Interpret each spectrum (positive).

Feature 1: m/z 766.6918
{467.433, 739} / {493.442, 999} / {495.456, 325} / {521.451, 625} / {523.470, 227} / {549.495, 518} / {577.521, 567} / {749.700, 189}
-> The ion is C47H92NO6+. Elutes at 1596 s.

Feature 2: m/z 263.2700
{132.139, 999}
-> Best ion formula, uncertain: C14H35N2O2+. Elutes at 1559 s.

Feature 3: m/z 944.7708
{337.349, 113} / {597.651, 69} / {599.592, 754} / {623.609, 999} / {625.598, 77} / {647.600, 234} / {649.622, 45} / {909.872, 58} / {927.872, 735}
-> Best ion formula, uncertain: C61H102NO6+. A better scan would help confirm this. Elutes at 1592 s.

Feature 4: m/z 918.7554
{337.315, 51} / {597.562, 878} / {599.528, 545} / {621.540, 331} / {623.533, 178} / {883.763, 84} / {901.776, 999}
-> Best ion formula, uncertain: C59H100NO6+. Elutes at 1576 s.

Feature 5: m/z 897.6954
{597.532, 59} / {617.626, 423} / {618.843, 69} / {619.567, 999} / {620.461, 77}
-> Best ion formula, uncertain: C57H94NaO6+. Elutes at 1559 s.

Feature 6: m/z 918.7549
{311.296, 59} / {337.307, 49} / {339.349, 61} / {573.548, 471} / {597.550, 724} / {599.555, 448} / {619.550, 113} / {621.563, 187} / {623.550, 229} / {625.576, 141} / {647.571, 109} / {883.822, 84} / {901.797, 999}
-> Best ion formula, uncertain: C59H100NO6+. A better scan would help confirm this. Elutes at 1586 s.

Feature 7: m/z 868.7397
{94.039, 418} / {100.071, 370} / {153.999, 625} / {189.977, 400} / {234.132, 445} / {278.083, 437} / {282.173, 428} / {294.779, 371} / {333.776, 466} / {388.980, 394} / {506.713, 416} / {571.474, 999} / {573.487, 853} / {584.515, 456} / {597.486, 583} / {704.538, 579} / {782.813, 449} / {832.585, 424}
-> The ion is C55H98NO6+. Elutes at 1579 s.

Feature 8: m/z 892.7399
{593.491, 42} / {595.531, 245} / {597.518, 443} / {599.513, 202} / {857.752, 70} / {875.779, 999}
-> Best ion formula, uncertain: C57H98NO6+. Much of the strong signal is not assigned to this ion. Elutes at 1567 s.

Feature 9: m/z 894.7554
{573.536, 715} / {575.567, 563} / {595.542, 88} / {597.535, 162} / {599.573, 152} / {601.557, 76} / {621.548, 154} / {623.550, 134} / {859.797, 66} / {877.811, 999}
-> Best ion formula, uncertain: C57H100NO6+. Likely class: Glycerolipids. Elutes at 1603 s.

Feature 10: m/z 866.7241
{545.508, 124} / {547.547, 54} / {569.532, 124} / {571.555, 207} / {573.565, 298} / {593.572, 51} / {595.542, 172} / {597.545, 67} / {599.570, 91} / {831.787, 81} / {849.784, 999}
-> Best ion formula, uncertain: C55H96NO6+. A better scan would help confirm this. Much of the strong signal is not assigned to this ion. Elutes at 1564 s.

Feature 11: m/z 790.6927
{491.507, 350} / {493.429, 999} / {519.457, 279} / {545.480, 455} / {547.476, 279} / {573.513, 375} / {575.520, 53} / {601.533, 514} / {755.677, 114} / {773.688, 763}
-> The ion is C49H92NO6+. Elutes at 1565 s.

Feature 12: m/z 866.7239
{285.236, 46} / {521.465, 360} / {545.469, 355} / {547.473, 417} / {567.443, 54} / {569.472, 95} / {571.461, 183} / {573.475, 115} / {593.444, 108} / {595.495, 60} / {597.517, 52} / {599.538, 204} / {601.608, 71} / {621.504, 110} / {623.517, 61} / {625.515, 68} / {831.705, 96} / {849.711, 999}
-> The ion is C55H96NO6+. Elutes at 1577 s.

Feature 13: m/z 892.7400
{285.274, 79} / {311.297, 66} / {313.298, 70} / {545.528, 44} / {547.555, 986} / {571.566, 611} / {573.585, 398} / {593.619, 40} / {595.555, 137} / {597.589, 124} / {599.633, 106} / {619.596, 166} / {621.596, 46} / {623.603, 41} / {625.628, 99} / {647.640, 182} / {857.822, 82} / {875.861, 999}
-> Best ion formula, uncertain: C57H98NO6+. Elutes at 1587 s.

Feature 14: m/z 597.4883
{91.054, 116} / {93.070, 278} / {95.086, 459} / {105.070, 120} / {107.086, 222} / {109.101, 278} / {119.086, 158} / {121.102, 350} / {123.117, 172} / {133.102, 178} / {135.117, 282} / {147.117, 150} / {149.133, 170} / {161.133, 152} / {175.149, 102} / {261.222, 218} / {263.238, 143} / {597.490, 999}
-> Best ion formula, uncertain: C39H65O4+. Elutes at 1589 s.

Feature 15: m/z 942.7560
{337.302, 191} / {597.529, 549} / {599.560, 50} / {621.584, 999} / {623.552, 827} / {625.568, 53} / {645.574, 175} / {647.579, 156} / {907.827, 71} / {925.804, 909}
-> Best ion formula, uncertain: C61H100NO6+. Elutes at 1568 s.

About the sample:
Organism or sample type: Homo sapiens
MS platform: LTQ Velos ETD
Material: blood plasma
Method: LC-MS/MS lipidomics, positive mode
Data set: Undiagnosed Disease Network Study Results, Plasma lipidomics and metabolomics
